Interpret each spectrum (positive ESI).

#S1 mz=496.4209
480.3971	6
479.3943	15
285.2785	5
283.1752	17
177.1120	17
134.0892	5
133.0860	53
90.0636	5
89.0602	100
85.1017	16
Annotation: [M+NH4]+ of C26H54O7; a weak lead is 3,6,9,12,15,18-Hexaoxadotriacontan-1-ol, CCCCCCCCCCCCCCOCCOCCOCCOCCOCCOCCO or something close to it. Class: Organooxygen compounds. Retention 349 s.
Assigned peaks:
m/z 85.1017 C6H13+
m/z 283.1752 C12H27O7+
m/z 479.3943 C26H55O7+ (NH3 lost)
Chance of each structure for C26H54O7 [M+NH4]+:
3,6,9,12,15,18-Hexaoxadotriacontan-1-ol, CCCCCCCCCCCCCCOCCOCCOCCOCCOCCOCCO, p=0.59
something else, p=0.41

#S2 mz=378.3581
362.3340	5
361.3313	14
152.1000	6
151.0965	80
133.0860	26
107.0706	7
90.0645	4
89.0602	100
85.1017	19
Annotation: [M+NH4]+ of C21H44O4; a weak lead is 2-[2-(2-pentadecoxyethoxy)ethoxy]ethanol, CCCCCCCCCCCCCCCOCCOCCOCCO or something close to it. Class: Organooxygen compounds. Retention 355 s.
Assigned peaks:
m/z 85.1017 C6H13+
m/z 107.0706 C4H11O3+
m/z 151.0965 C6H15O4+
m/z 361.3313 C21H45O4+ (NH3 lost)
Chance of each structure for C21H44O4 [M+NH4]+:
2-[2-(2-pentadecoxyethoxy)ethoxy]ethanol, CCCCCCCCCCCCCCCOCCOCCOCCO, p=0.66
something else, p=0.34

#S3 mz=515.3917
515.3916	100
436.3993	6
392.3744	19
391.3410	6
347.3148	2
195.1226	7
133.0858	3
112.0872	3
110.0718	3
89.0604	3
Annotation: Best ion formula, uncertain: C27H56NaO7+. Another ion of the same compound would help confirm this. Retention 354 s.

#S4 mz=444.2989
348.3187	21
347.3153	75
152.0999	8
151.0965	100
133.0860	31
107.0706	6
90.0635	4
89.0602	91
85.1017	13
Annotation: Likely 2-[2-(2-tetradecoxyethoxy)ethoxy]ethyl hydrogen sulfate, CCCCCCCCCCCCCCOCCOCCOCCOS(=O)(=O)O or a close isomer (C20H42O7S, [M+NH4]+). Class: Organic sulfuric acids and derivatives. Retention 357 s.
Assigned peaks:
m/z 85.1017 C6H13+
m/z 89.0602 C4H9O2+
m/z 107.0706 C4H11O3+
m/z 133.0860 C6H13O3+
m/z 151.0965 C6H15O4+
m/z 347.3153 C20H43O4+ (H3NO3S lost)
Chance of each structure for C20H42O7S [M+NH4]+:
2-[2-(2-tetradecoxyethoxy)ethoxy]ethyl hydrogen sulfate, CCCCCCCCCCCCCCOCCOCCOCCOS(=O)(=O)O, p=0.72
something else, p=0.28

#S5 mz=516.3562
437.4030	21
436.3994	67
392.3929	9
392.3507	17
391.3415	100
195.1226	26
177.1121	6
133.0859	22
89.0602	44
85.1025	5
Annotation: Best ion formula, uncertain: C24H54NO8S+. This spectrum alone may not be enough to confirm it. Retention 359 s.
Assigned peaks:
m/z 89.0602 C4H9O2+
m/z 133.0859 C6H13O3+
m/z 177.1121 C8H17O4+
m/z 195.1226 C8H19O5+
m/z 391.3415 C22H47O5+

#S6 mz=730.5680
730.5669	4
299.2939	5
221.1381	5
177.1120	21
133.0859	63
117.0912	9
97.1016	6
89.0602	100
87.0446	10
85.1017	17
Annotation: [M+NH4]+ of C37H76O12; a weak lead is CCCCCCCCCCCCCCCOCCOCCOCCOCCOCCOCCOCCOCCOCCOCCOCCO or something close to it. Class: Organooxygen compounds. Retention 352 s.
Assigned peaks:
m/z 85.1017 C6H13+
m/z 87.0446 C4H7O2+
m/z 89.0602 C4H9O2+
m/z 97.1016 C7H13+
m/z 117.0912 C6H13O2+
m/z 133.0859 C6H13O3+
m/z 177.1120 C8H17O4+
m/z 221.1381 C10H21O5+
m/z 299.2939 C19H39O2+
m/z 730.5669 C37H80NO12+ precursor
Chance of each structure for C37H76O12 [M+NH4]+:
CCCCCCCCCCCCCCCOCCOCCOCCOCCOCCOCCOCCOCCOCCOCCOCCO, p=0.41
something else, p=0.59

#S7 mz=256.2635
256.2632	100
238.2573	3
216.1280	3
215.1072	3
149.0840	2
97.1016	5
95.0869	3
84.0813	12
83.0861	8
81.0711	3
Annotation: Composition C16H34NO+; not identified further. Retention 356 s.

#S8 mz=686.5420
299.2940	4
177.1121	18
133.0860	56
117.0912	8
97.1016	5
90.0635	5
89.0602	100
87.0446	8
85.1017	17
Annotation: [M+NH4]+ of C35H72O11; a weak lead is CCCCCCCCCCCCCCCOCCOCCOCCOCCOCCOCCOCCOCCOCCOCCO or something close to it. Class: Organooxygen compounds. Retention 351 s.
Assigned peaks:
m/z 85.1017 C6H13+
m/z 87.0446 C4H7O2+
m/z 89.0602 C4H9O2+
m/z 97.1016 C7H13+
m/z 117.0912 C6H13O2+
m/z 133.0860 C6H13O3+
m/z 177.1121 C8H17O4+
m/z 299.2940 C19H39O2+
Chance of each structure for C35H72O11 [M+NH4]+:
CCCCCCCCCCCCCCCOCCOCCOCCOCCOCCOCCOCCOCCOCCOCCO, p=0.40
something else, p=0.60

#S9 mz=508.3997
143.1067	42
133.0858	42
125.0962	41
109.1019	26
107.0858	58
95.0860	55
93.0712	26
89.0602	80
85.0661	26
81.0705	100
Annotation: Likely formula C30H50O5 ([M+NH4]+, ion C30H54NO5+). Retention 358 s.
Assigned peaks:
m/z 81.0705 C6H9+
m/z 95.0860 C7H11+
m/z 107.0858 C8H11+
m/z 109.1019 C8H13+
m/z 143.1067 C8H15O2+

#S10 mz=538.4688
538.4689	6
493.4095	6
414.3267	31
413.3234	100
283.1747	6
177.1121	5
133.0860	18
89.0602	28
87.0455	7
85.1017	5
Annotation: Best ion formula, uncertain: C29H64NO7+. Much of the strong signal is not assigned to this ion. Retention 353 s.

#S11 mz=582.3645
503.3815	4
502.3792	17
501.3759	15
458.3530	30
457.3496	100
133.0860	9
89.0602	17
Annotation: By mass alone: 133.0860 C6H13O3+, 89.0602 C4H9O2+. Retention 361 s.

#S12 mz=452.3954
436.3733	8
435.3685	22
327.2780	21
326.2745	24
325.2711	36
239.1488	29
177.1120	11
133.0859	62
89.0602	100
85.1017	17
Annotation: [M+NH4]+ of C24H50O6; a weak lead is CCCCCCCCCCCCCCOCCOCCOCCOCCOCCO or something close to it. Class: Organooxygen compounds. This scan alone may not settle the call. Retention 351 s.
Assigned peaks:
m/z 85.1017 C6H13+
m/z 239.1488 C10H23O6+
m/z 435.3685 C24H51O6+ (NH3 lost)
Chance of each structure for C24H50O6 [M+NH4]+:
CCCCCCCCCCCCCCOCCOCCOCCOCCOCCO, p=0.59
something else, p=0.41

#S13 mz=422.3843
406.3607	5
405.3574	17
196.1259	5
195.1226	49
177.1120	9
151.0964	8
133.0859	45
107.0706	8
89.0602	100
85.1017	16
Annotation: [M+NH4]+ of C23H48O5; a weak lead is 2-[2-[2-(2-pentadecoxyethoxy)ethoxy]ethoxy]ethanol, CCCCCCCCCCCCCCCOCCOCCOCCOCCO or something close to it. Class: Organooxygen compounds. Retention 353 s.
Assigned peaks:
m/z 85.1017 C6H13+
m/z 107.0706 C4H11O3+
m/z 151.0964 C6H15O4+
m/z 195.1226 C8H19O5+
m/z 405.3574 C23H49O5+ (NH3 lost)
Chance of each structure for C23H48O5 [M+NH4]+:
2-[2-[2-(2-pentadecoxyethoxy)ethoxy]ethoxy]ethanol, CCCCCCCCCCCCCCCOCCOCCOCCOCCO, p=0.53
something else, p=0.47

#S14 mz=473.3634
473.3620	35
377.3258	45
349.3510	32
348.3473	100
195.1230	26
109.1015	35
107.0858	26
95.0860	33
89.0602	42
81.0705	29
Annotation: Composition C30H49O4+; not identified further. This scan alone may not settle the call. Retention 351 s.

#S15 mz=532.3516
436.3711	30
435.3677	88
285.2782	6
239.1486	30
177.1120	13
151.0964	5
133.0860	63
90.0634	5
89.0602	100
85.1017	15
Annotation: [M+NH4]+ of C24H50O9S; a weak lead is CCCCCCCCCCCCCCOCCOCCOCCOCCOCCOS(=O)(=O)O or something close to it. Class: Organic sulfuric acids and derivatives. Retention 361 s.
Assigned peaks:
m/z 85.1017 C6H13+
m/z 89.0602 C4H9O2+
m/z 133.0860 C6H13O3+
m/z 151.0964 C6H15O4+
m/z 177.1120 C8H17O4+
m/z 239.1486 C10H23O6+
m/z 285.2782 C18H37O2+
m/z 435.3677 C24H51O6+ (H3NO3S lost)
Chance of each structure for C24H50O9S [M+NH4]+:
CCCCCCCCCCCCCCOCCOCCOCCOCCOCCOS(=O)(=O)O, p=0.59
something else, p=0.41

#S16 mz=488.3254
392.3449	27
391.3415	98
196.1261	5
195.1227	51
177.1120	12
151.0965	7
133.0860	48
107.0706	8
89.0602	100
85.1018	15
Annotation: Likely CCCCCCCCCCCCCCOCCOCCOCCOCCOS(=O)(=O)O or a close isomer (C22H46O8S, [M+NH4]+). Class: Organic sulfuric acids and derivatives. Retention 361 s.
Assigned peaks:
m/z 85.1018 C6H13+
m/z 89.0602 C4H9O2+
m/z 107.0706 C4H11O3+
m/z 133.0860 C6H13O3+
m/z 151.0965 C6H15O4+
m/z 177.1120 C8H17O4+
m/z 195.1227 C8H19O5+
m/z 391.3415 C22H47O5+ (H3NO3S lost)
Chance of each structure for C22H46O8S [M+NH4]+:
CCCCCCCCCCCCCCOCCOCCOCCOCCOS(=O)(=O)O, p=0.74
something else, p=0.26

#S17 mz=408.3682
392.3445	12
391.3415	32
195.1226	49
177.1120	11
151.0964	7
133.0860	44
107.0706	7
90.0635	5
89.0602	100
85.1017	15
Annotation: [M+NH4]+ of C22H46O5; a weak lead is 2-[2-[2-(2-tetradecoxyethoxy)ethoxy]ethoxy]ethanol, CCCCCCCCCCCCCCOCCOCCOCCOCCO or something close to it. Class: Organooxygen compounds. Retention 348 s.
Assigned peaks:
m/z 85.1017 C6H13+
m/z 107.0706 C4H11O3+
m/z 151.0964 C6H15O4+
m/z 195.1226 C8H19O5+
m/z 391.3415 C22H47O5+ (NH3 lost)
Chance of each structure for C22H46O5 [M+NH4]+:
2-[2-[2-(2-tetradecoxyethoxy)ethoxy]ethoxy]ethanol, CCCCCCCCCCCCCCOCCOCCOCCOCCO, p=0.69
something else, p=0.31

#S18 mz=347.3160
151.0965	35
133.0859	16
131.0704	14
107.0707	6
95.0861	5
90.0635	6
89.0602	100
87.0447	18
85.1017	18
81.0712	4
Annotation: Likely 2-[2-(2-tetradecoxyethoxy)ethoxy]ethanol, CCCCCCCCCCCCCCOCCOCCOCCO or a close isomer (C20H42O4, [M+H]+). Class: Organooxygen compounds. Retention 349 s.
Assigned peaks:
m/z 85.1017 C6H13+
m/z 87.0447 C4H7O2+
m/z 95.0861 C7H11+
m/z 107.0707 C4H11O3+
m/z 131.0704 C6H11O3+
m/z 151.0965 C6H15O4+
Chance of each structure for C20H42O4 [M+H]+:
2-[2-(2-tetradecoxyethoxy)ethoxy]ethanol, CCCCCCCCCCCCCCOCCOCCOCCO, p=0.70
something else, p=0.30

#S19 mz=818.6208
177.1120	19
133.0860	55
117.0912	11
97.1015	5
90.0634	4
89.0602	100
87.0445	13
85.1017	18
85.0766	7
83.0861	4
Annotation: Likely formula C41H84O14 ([M+NH4]+, ion C41H88NO14+). Retention 350 s.
Assigned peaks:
m/z 83.0861 C6H11+
m/z 85.1017 C6H13+
m/z 87.0445 C4H7O2+
m/z 89.0602 C4H9O2+
m/z 97.1015 C7H13+
m/z 117.0912 C6H13O2+
m/z 133.0860 C6H13O3+
m/z 177.1120 C8H17O4+
Chance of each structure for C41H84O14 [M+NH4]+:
CCCCCCCCCCCCCCCOCCOCCOCCOCCOCCOCCOCCOCCOCCOCCOCCOCCOCCO, p=0.50
something else, p=0.50

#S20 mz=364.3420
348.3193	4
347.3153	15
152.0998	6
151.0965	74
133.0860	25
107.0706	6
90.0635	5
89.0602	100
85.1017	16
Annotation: [M+NH4]+ of C20H42O4; a weak lead is 2-[2-(2-tetradecoxyethoxy)ethoxy]ethanol, CCCCCCCCCCCCCCOCCOCCOCCO or something close to it. Class: Organooxygen compounds. Retention 348 s.
Assigned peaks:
m/z 85.1017 C6H13+
m/z 107.0706 C4H11O3+
m/z 151.0965 C6H15O4+
m/z 347.3153 C20H43O4+ (NH3 lost)
Chance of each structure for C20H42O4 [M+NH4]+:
2-[2-(2-tetradecoxyethoxy)ethoxy]ethanol, CCCCCCCCCCCCCCOCCOCCOCCO, p=0.61
something else, p=0.39

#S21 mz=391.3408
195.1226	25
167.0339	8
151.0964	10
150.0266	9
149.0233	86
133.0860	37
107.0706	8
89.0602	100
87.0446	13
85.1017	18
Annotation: Likely 2-[2-[2-(2-tetradecoxyethoxy)ethoxy]ethoxy]ethanol, CCCCCCCCCCCCCCOCCOCCOCCOCCO or a close isomer (C22H46O5, [M+H]+). Class: Organooxygen compounds. Retention 348 s.
Assigned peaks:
m/z 85.1017 C6H13+
m/z 87.0446 C4H7O2+
m/z 107.0706 C4H11O3+
m/z 151.0964 C6H15O4+
m/z 195.1226 C8H19O5+
Chance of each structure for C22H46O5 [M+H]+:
2-[2-[2-(2-tetradecoxyethoxy)ethoxy]ethoxy]ethanol, CCCCCCCCCCCCCCOCCOCCOCCOCCO, p=0.70
something else, p=0.30

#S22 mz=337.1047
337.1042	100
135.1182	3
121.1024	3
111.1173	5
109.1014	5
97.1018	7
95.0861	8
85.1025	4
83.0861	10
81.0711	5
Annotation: Composition C18H18NaO5+; not identified further. Another ion of the same compound would help confirm this. Retention 356 s.

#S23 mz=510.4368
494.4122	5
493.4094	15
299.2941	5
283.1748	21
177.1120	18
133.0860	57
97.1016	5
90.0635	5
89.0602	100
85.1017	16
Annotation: [M+NH4]+ of C27H56O7; a weak lead is CCCCCCCCCCCCCCCOCCOCCOCCOCCOCCOCCO or something close to it. Class: Organooxygen compounds. Retention 354 s.
Assigned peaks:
m/z 85.1017 C6H13+
m/z 97.1016 C7H13+
m/z 283.1748 C12H27O7+
m/z 493.4094 C27H57O7+ (NH3 lost)
Chance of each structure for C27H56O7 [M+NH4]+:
CCCCCCCCCCCCCCCOCCOCCOCCOCCOCCOCCO, p=0.51
something else, p=0.49

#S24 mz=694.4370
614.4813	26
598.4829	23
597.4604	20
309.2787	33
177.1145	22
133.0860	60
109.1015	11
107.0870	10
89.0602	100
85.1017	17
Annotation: Best ion formula, uncertain: C31H68NO13S+. This scan alone may not settle the call. Retention 350 s.
Assigned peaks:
m/z 85.1017 C6H13+
m/z 89.0602 C4H9O2+
m/z 109.1015 C8H13+
m/z 133.0860 C6H13O3+
m/z 177.1145 C11H15NO+•
m/z 309.2787 C20H37O2+

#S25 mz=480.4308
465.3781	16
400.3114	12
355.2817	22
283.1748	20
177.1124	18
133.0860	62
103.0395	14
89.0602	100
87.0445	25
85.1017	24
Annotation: By mass alone: 133.0860 C6H13O3+, 103.0395 C4H7O3+, 89.0602 C4H9O2+, 87.0445 C4H7O2+, 85.1017 C6H13+. Retention 350 s.

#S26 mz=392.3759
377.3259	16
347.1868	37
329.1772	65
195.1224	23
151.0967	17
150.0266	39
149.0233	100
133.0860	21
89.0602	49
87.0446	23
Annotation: By mass alone: 151.0967 C6H15O4+, 133.0860 C6H13O3+, 89.0602 C4H9O2+, 87.0446 C4H7O2+. Retention 351 s.

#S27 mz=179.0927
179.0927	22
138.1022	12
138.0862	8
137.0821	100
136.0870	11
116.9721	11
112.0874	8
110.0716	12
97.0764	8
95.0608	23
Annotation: Likely formula C8H10N4O ([M+H]+, ion C8H11N4O+). Retention 360 s.
Assigned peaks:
m/z 95.0608 C5H7N2+ (C3H4N2O lost)
m/z 97.0764 C5H9N2+ (C3H2N2O lost)
m/z 110.0716 C5H8N3+ (C3H3NO lost)
m/z 112.0874 C5H10N3+ (C3HNO lost)
m/z 136.0870 C7H10N3+ (HNCO lost)
m/z 137.0821 C6H9N4+ (C2H2O lost)
m/z 179.0927 C8H11N4O+ precursor

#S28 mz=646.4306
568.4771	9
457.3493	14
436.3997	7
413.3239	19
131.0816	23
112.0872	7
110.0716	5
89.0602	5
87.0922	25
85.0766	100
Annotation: By mass alone: 131.0816 C5H11N2O2+, 112.0872 C5H10N3+, 110.0716 C5H8N3+, 89.0602 C4H9O2+, 87.0922 C4H11N2+, 85.0766 C4H9N2+. Retention 359 s.

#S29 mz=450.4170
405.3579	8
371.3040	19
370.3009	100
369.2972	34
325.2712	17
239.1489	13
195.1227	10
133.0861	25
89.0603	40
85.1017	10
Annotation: By mass alone: 133.0861 C6H13O3+, 89.0603 C4H9O2+, 85.1017 C6H13+. Retention 355 s.

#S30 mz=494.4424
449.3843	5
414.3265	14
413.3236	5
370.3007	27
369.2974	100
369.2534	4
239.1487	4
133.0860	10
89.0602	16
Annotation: By mass alone: 133.0860 C6H13O3+, 89.0602 C4H9O2+. Retention 354 s.

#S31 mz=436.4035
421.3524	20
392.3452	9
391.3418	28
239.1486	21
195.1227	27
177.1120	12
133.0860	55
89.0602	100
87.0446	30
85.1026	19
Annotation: By mass alone: 133.0860 C6H13O3+, 89.0602 C4H9O2+, 87.0446 C4H7O2+. Retention 349 s.

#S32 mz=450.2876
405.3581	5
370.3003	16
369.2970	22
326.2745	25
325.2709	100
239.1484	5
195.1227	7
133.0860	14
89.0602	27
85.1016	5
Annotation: By mass alone: 133.0860 C6H13O3+, 89.0602 C4H9O2+. Retention 353 s.

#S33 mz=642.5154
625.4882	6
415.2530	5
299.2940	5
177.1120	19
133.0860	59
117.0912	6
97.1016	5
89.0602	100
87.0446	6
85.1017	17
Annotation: [M+NH4]+ of C33H68O10; a weak lead is CCCCCCCCCCCCCCCOCCOCCOCCOCCOCCOCCOCCOCCOCCO or something close to it. Class: Organooxygen compounds. Retention 352 s.
Assigned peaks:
m/z 85.1017 C6H13+
m/z 87.0446 C4H7O2+
m/z 89.0602 C4H9O2+
m/z 97.1016 C7H13+
m/z 117.0912 C6H13O2+
m/z 133.0860 C6H13O3+
m/z 177.1120 C8H17O4+
m/z 299.2940 C19H39O2+
m/z 415.2530 C18H39O10+
m/z 625.4882 C33H69O10+ (NH3 lost)
Chance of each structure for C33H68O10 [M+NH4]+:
CCCCCCCCCCCCCCCOCCOCCOCCOCCOCCOCCOCCOCCOCCO, p=0.52
something else, p=0.48

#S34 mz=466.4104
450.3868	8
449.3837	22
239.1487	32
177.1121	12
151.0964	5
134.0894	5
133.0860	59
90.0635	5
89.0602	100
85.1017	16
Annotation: [M+NH4]+ of C25H52O6; a weak lead is CCCCCCCCCCCCCCCOCCOCCOCCOCCOCCO or something close to it. Class: Organooxygen compounds. Retention 354 s.
Assigned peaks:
m/z 85.1017 C6H13+
m/z 151.0964 C6H15O4+
m/z 239.1487 C10H23O6+
m/z 449.3837 C25H53O6+ (NH3 lost)
Chance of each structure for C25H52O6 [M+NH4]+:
CCCCCCCCCCCCCCCOCCOCCOCCOCCOCCO, p=0.54
something else, p=0.46

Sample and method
Listed for the study as a whole: Homo sapiens, environmental samples
Acquired on: Orbitrap (Q-Exactive)
Study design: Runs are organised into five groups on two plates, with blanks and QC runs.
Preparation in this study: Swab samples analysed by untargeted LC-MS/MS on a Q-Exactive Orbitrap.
Material: swab
